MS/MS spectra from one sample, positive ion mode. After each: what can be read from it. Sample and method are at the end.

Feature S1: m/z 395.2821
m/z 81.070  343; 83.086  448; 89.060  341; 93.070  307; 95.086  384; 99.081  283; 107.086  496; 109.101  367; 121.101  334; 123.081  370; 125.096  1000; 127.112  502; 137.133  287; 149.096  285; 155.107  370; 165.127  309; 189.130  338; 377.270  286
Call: Small ions: 165.127 C11H17O+, 149.096 C10H13O+, 137.133 C10H17+, 127.112 C8H15O+, 125.096 C8H13O+, 123.081 C8H11O+, 121.101 C9H13+, 109.101 C8H13+, 107.086 C8H11+, 99.081 C6H11O+, 95.086 C7H11+, 93.070 C7H9+, 89.060 C4H9O2+, 83.086 C6H11+, 81.070 C6H9+. Often a marker: 89.060 (polyethylene glycol unit); isomers are possible. Tentative formulas, best first: C20H43O5S+ (score 0.18, explains 86%); C22H40N2O2P+ (score 0.12, explains 86%). tR 246 s.

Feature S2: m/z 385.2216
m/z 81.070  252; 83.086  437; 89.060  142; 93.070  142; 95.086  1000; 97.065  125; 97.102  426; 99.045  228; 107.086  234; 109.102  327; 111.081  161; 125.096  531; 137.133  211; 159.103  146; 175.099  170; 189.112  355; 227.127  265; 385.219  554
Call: Tentative formulas, best first: C20H33O7+ (score 0.79, explains 89%). If C20H33O7+: fragment formulas: 227.127 C12H19O4+, 189.112 C9H17O4+, 137.133 C10H17+, 125.096 C8H13O+, 111.081 C7H11O+, 109.102 C8H13+, 107.086 C8H11+, 99.045 C5H7O2+, 97.102 C7H13+, 97.065 C6H9O+, 95.086 C7H11+, 93.070 C7H9+, 89.060 C4H9O2+, 83.086 C6H11+, 81.070 C6H9+. tR 247 s.

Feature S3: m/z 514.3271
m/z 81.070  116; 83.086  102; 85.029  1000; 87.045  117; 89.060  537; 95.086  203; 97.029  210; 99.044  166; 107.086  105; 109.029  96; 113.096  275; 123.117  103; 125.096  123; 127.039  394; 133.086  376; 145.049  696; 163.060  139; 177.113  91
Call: Small ions: 127.039 C6H7O3+, 125.096 C8H13O+, 123.117 C9H15+, 113.096 C7H13O+, 109.029 C6H5O2+, 107.086 C8H11+, 99.044 C5H7O2+, 97.029 C5H5O2+, 95.086 C7H11+, 89.060 C4H9O2+, 87.045 C4H7O2+, 85.029 C4H5O2+, 83.086 C6H11+, 81.070 C6H9+. Often a marker: 89.060 (polyethylene glycol unit); isomers are possible. tR 247 s.

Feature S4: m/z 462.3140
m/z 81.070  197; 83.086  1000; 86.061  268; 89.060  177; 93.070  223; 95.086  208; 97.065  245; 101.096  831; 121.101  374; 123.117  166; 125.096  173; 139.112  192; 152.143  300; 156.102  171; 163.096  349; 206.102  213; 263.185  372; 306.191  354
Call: Small ions: 152.143 C10H18N+, 125.096 C8H13O+, 123.117 C9H15+, 121.101 C9H13+, 101.096 C6H13O+, 97.065 C6H9O+, 95.086 C7H11+, 93.070 C7H9+, 89.060 C4H9O2+, 86.061 C4H8NO+, 83.086 C6H11+, 81.070 C6H9+. Often a marker: 89.060 (polyethylene glycol unit); isomers are possible. tR 248 s.

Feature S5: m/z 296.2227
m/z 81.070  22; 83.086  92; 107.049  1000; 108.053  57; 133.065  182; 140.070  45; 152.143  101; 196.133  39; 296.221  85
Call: Tentative composition C17H30NO3+. tR 250 s.
Assigned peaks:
83.086: C6H11+
107.049: C7H7O+
133.065: C9H9O+
140.070: C7H10NO2+
152.143: C10H18N+
296.221: precursor

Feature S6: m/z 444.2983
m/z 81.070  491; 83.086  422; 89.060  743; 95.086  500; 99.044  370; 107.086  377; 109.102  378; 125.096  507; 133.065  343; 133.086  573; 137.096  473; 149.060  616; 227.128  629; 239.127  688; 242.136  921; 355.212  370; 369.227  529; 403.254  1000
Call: Small ions: 137.096 C9H13O+, 125.096 C8H13O+, 109.102 C8H13+, 107.086 C8H11+, 99.044 C5H7O2+, 95.086 C7H11+, 89.060 C4H9O2+, 83.086 C6H11+, 81.070 C6H9+. Often a marker: 89.060 (polyethylene glycol unit); isomers are possible. tR 252 s.

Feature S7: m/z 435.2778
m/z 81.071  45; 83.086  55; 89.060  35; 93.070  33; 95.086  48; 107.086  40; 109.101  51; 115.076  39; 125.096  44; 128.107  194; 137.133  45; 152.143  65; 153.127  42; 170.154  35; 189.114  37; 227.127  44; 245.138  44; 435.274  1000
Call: Small ions: 152.143 C10H18N+, 137.133 C10H17+, 128.107 C7H14NO+, 125.096 C8H13O+, 115.076 C6H11O2+, 109.101 C8H13+, 107.086 C8H11+, 95.086 C7H11+, 93.070 C7H9+, 89.060 C4H9O2+, 83.086 C6H11+, 81.071 C6H9+. Often a marker: 89.060 (polyethylene glycol unit); isomers are possible. tR 253 s.

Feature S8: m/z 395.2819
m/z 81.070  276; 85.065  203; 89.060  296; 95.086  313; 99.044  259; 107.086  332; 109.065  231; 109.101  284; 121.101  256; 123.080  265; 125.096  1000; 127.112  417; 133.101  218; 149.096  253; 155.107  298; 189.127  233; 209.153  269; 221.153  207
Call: Small ions: 155.107 C9H15O2+, 127.112 C8H15O+, 125.096 C8H13O+, 123.080 C8H11O+, 121.101 C9H13+, 109.101 C8H13+, 109.065 C7H9O+, 107.086 C8H11+, 99.044 C5H7O2+, 95.086 C7H11+, 89.060 C4H9O2+, 85.065 C5H9O+, 81.070 C6H9+. Often a marker: 89.060 (polyethylene glycol unit); isomers are possible. Tentative formulas, best first: C20H43O5S+ (score 0.12, explains 92%). tR 254 s.

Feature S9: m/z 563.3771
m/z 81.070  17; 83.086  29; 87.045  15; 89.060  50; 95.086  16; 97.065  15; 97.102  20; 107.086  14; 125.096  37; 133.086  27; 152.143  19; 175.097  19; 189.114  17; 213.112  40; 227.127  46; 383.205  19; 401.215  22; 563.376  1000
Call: Ion formula C27H56NaO10+; adduct and structure open. Another ion of the same compound would help confirm this. tR 256 s.

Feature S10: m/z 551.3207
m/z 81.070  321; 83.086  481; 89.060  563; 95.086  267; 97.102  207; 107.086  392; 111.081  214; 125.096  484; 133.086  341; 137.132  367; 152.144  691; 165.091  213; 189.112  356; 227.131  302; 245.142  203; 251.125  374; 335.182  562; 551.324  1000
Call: Small ions: 152.144 C10H18N+, 137.132 C10H17+, 125.096 C8H13O+, 111.081 C7H11O+, 107.086 C8H11+, 97.102 C7H13+, 95.086 C7H11+, 89.060 C4H9O2+, 83.086 C6H11+, 81.070 C6H9+. Often a marker: 89.060 (polyethylene glycol unit); isomers are possible. tR 256 s.

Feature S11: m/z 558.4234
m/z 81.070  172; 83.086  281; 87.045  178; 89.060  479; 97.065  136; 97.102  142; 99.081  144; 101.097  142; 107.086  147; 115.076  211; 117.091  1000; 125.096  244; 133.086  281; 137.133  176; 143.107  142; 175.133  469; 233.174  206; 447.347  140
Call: Likely formula C27H56O10 ([M+NH4]+, ion C27H60NO10+). A better scan would help confirm this. tR 258 s.
Assigned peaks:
81.070: C6H9+
83.086: C6H11+
87.045: C4H7O2+
89.060: C4H9O2+
97.065: C6H9O+
97.102: C7H13+
99.081: C6H11O+
101.097: C6H13O+
107.086: C8H11+
115.076: C6H11O2+
117.091: C6H13O2+
125.096: C8H13O+
137.133: C10H17+
143.107: C8H15O2+
175.133: C9H19O3+
233.174: C12H25O4+
Ranked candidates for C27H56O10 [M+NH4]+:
PPG (9), CC(O)COC(C)COC(C)COC(C)COC(C)COC(C)COC(C)COC(C)COC(C)CO: 0.14
something else: 0.86

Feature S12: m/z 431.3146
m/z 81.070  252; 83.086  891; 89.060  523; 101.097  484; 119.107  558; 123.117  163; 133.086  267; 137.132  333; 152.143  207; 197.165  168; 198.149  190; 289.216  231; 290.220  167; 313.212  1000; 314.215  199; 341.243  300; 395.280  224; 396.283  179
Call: Small ions: 152.143 C10H18N+, 137.132 C10H17+, 123.117 C9H15+, 119.107 C6H15O2+, 101.097 C6H13O+, 89.060 C4H9O2+, 83.086 C6H11+, 81.070 C6H9+. Often a marker: 89.060 (polyethylene glycol unit); isomers are possible. tR 263 s.

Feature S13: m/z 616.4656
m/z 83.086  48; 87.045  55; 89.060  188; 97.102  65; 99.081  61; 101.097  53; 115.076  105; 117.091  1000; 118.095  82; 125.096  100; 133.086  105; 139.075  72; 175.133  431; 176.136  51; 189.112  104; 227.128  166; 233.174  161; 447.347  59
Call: [M+NH4]+ of C30H62O11; best candidate, uncertain: PPG (10), CC(O)COC(C)COC(C)COC(C)COC(C)COC(C)COC(C)COC(C)COC(C)COC(C)CO. tR 269 s.
Assigned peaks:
83.086: C6H11+
87.045: C4H7O2+
89.060: C4H9O2+
97.102: C7H13+
99.081: C6H11O+
101.097: C6H13O+
115.076: C6H11O2+
117.091: C6H13O2+
125.096: C8H13O+
139.075: C8H11O2+
175.133: C9H19O3+
189.112: C9H17O4+
227.128: C12H19O4+
233.174: C12H25O4+
Ranked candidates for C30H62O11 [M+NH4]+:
PPG (10), CC(O)COC(C)COC(C)COC(C)COC(C)COC(C)COC(C)COC(C)COC(C)COC(C)CO: 0.66
CC(O)COC(C)COC(C)COC(C)COC(C)COCC(C)OCC(C)OCC(C)OCC(C)OCC(C)O: 0.07
something else: 0.27

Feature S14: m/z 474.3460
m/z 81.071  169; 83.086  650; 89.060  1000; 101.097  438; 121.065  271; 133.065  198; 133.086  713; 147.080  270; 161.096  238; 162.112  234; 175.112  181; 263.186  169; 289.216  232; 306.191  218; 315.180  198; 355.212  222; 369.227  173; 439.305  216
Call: Small ions: 121.065 C8H9O+, 101.097 C6H13O+, 89.060 C4H9O2+, 83.086 C6H11+, 81.071 C6H9+. Often a marker: 89.060 (polyethylene glycol unit); isomers are possible. tR 271 s.

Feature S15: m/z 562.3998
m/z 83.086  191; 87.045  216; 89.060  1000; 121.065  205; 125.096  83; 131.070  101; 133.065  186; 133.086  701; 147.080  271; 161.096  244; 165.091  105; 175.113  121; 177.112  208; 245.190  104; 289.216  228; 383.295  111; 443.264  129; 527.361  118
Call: Small ions: 131.070 C6H11O3+, 125.096 C8H13O+, 121.065 C8H9O+, 89.060 C4H9O2+, 87.045 C4H7O2+, 83.086 C6H11+. Often a marker: 89.060 (polyethylene glycol unit); isomers are possible. tR 272 s.

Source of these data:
Listed for the study as a whole: Homo sapiens, environmental samples
Mass spectrometer: Orbitrap (Q-Exactive)
Preparation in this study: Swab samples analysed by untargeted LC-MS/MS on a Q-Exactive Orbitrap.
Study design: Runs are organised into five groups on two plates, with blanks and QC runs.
Material: swab
Accession: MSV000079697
